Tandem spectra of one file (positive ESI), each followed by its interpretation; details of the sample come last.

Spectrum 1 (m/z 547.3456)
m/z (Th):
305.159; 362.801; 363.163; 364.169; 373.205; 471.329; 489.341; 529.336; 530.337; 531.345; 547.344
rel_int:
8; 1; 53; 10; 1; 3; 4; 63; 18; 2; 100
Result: Neutral losses: H2O to 529.336. Elutes at 5.0 min.

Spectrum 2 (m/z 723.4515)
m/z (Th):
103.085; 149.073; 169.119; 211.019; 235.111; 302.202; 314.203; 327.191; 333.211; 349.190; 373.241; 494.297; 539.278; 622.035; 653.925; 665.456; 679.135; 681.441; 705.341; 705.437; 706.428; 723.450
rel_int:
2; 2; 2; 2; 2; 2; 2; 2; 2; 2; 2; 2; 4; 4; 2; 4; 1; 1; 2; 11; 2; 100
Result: Neutral losses: NH3 to 706.428, C2H2O to 681.441. Elutes at 5.1 min.

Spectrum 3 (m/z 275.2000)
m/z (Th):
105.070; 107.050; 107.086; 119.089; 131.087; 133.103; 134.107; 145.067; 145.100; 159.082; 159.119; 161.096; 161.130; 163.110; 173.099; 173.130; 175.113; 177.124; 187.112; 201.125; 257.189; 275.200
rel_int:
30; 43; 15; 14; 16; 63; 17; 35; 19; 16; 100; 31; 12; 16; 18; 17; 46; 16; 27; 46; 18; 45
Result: Tentative composition C18H27O2+. Another ion of the same compound would help confirm this. Some main peaks are unassigned, so the spectrum may be mixed. Elutes at 5.1 min.

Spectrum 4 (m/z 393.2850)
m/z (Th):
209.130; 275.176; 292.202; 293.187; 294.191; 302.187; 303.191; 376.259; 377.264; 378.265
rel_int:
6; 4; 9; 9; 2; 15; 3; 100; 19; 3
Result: [M+NH4]+ of C21H33N3O3; best candidate, uncertain: CC(C)(C)C(=O)Nc1cc(NC(=O)C(C)(C)C)cc(NC(=O)C(C)(C)C)c1. Likely class: Benzene and substituted derivatives. (p = 0.67). Elutes at 5.2 min.
Candidates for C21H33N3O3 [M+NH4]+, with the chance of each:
  CC(C)(C)C(=O)Nc1cc(NC(=O)C(C)(C)C)cc(NC(=O)C(C)(C)C)c1: 67%
  N-[3,5-bis(2-methylbutanoylamino)phenyl]-2-methylbutanamide, CCC(C)C(=O)Nc1cc(NC(=O)C(C)CC)cc(NC(=O)C(C)CC)c1: 5%
  other: 28%
Peak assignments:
  376.259: C21H34N3O3+
  293.187: C16H25N2O3+
  292.202: C16H26N3O2+
  209.130: C11H17N2O2+

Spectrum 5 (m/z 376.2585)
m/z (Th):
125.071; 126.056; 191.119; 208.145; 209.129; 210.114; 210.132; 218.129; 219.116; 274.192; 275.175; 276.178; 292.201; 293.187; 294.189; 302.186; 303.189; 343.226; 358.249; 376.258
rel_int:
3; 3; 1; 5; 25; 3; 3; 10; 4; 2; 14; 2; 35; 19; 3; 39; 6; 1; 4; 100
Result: Likely CC(C)(C)C(=O)Nc1cc(NC(=O)C(C)(C)C)cc(NC(=O)C(C)(C)C)c1 (C21H33N3O3, [M+H]+). (p = 0.71). Elutes at 5.2 min.
Candidates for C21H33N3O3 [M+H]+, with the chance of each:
  CC(C)(C)C(=O)Nc1cc(NC(=O)C(C)(C)C)cc(NC(=O)C(C)(C)C)c1: 71%
  other: 29%
Peak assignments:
  376.258: C21H34N3O3+ precursor
  358.249: C21H32N3O2+
  302.186: C17H24N3O2+
  293.187: C16H25N2O3+
  292.201: C16H26N3O2+ (*Nc1cc(NC(=O)C(C)(C)C)cc(NC(=O)C(C)(C)C)c1)
  275.175: C16H23N2O2+ (*c1cc(NC(=O)C(C)(C)C)cc(NC(=O)C(C)(C)C)c1)
  218.129: C12H16N3O+
  210.114: C11H16NO3+
  209.129: C11H17N2O2+
  208.145: C11H18N3O+
  126.056: C6H8NO2+
  125.071: C6H9N2O+

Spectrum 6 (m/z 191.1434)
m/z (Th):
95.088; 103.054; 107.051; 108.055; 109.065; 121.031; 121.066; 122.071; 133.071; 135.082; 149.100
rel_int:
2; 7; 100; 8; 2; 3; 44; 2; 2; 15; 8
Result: Tentative composition C13H19O+. This spectrum alone may not be enough to confirm it. Some main peaks are unassigned, so the spectrum may be mixed. Elutes at 5.2 min.

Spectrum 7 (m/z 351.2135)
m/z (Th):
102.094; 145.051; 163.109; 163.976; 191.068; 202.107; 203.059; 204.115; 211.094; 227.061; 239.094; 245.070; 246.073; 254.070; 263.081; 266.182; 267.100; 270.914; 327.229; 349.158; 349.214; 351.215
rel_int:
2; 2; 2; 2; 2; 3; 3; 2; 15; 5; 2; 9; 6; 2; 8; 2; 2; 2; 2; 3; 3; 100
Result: The ion is C18H32NaO5+. This scan alone may not settle the call. Elutes at 5.2 min.

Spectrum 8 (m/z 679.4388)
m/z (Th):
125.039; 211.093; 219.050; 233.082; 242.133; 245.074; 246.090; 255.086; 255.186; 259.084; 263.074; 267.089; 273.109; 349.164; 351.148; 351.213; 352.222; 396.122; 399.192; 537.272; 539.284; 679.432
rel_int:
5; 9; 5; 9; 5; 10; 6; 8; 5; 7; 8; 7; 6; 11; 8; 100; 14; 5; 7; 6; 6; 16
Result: A weak lead: FA 18:2;O3, C18H32O5, [2M+Na]+. Another ion of the same compound would help confirm this. (p = 0.64). Elutes at 5.2 min.
Peak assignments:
  539.284: C26H44NaO10+
  537.272: C26H42NaO10+
  273.109: C14H18NaO4+
  267.089: C13H15O6+
  263.074: C8H16NaO8+
  259.084: C11H15O7+
  233.082: C13H13O4+
  219.050: C8H11O7+

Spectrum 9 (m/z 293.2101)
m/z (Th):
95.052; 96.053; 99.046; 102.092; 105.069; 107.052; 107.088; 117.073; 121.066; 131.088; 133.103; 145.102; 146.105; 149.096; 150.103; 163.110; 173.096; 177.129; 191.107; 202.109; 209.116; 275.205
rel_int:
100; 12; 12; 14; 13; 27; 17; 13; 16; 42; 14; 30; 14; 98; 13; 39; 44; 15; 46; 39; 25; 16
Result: Tentative composition C18H29O3+. This scan alone may not settle the call. Some main peaks are unassigned, so the spectrum may be mixed. Elutes at 5.3 min.

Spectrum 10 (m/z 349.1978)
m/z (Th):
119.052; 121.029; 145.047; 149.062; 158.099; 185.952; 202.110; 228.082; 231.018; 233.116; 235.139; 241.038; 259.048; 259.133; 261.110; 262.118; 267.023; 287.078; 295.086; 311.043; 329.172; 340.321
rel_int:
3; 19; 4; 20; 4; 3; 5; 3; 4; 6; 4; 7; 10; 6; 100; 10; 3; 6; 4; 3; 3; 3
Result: Tentative composition C18H30NaO5+. Another ion of the same compound would help confirm this. (p = 0.74). Elutes at 5.4 min.
Peak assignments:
  261.110: C13H18NaO4+
  233.116: C12H18NaO3+
  121.029: C7H5O2+

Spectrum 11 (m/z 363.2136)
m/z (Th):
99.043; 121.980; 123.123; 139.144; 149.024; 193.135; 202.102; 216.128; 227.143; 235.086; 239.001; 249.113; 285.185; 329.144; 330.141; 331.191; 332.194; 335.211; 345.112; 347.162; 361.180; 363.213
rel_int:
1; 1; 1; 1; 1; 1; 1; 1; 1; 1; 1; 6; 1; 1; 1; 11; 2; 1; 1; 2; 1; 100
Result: Tentative composition C19H32NaO5+. This scan alone may not settle the call. (p = 0.67). Elutes at 5.4 min.
Peak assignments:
  363.213: C19H32NaO5+ precursor
  331.191: C18H28NaO4+
  149.024: C8H5O3+
  99.043: C3H8NaO2+

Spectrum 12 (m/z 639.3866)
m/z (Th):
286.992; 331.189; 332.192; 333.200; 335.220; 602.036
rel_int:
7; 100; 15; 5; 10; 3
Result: Tentative composition C36H56NaO8+. This scan alone may not settle the call. (p = 0.85). Elutes at 5.5 min.
Peak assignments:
  335.220: C18H32NaO4+
  331.189: C18H28NaO4+

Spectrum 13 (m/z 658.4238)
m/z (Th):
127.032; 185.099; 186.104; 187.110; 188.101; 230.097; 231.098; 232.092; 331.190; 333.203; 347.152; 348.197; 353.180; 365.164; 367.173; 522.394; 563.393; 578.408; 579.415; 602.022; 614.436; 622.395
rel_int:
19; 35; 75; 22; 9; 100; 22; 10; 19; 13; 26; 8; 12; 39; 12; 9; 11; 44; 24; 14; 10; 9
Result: Neutral losses: CO2 to 614.436. Elutes at 5.6 min.

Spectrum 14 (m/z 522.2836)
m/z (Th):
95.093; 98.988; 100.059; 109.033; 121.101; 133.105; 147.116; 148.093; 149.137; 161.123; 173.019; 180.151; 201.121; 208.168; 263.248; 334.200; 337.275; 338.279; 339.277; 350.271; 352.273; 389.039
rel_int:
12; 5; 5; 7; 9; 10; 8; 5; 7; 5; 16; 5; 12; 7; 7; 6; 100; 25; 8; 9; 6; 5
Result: Tentative composition C24H45NO9P+. (p = 0.75). Elutes at 5.6 min.
Peak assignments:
  350.271: C21H36NO3+
  337.275: C21H37O3+
  147.116: C11H15+
  121.101: C9H13+

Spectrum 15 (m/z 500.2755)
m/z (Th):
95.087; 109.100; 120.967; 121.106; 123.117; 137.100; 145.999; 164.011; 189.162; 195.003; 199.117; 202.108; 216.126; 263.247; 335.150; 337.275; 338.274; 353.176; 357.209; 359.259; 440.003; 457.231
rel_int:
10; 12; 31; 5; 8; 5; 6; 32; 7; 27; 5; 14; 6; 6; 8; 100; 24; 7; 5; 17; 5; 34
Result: Probably LPE 18:2, C23H44NO7P, as [M+Na]+. (p = 0.86). Elutes at 5.7 min.
Peak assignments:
  359.259: C21H36NaO3+
  357.209: C22H29O4+
  337.275: C21H37O3+
  202.108: C9H16NO4+
  195.003: C3H9NaO6P+
  145.999: C2H6NNaO3P+
  123.117: C9H15+
  95.087: C7H11+

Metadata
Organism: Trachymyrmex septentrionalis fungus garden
MS platform: maXis
Study design: Fungus garden of the leafcutter-like ant Trachymyrmex septentrionalis was deconstructed into fungus garden samples, corn flour substrate, ant trash and ants. Extracts were profiled by LC-MS/MS to map the chemistry of each component.
Extract: dichloromethane:methanol 2:1
Material: fungus garden
Method: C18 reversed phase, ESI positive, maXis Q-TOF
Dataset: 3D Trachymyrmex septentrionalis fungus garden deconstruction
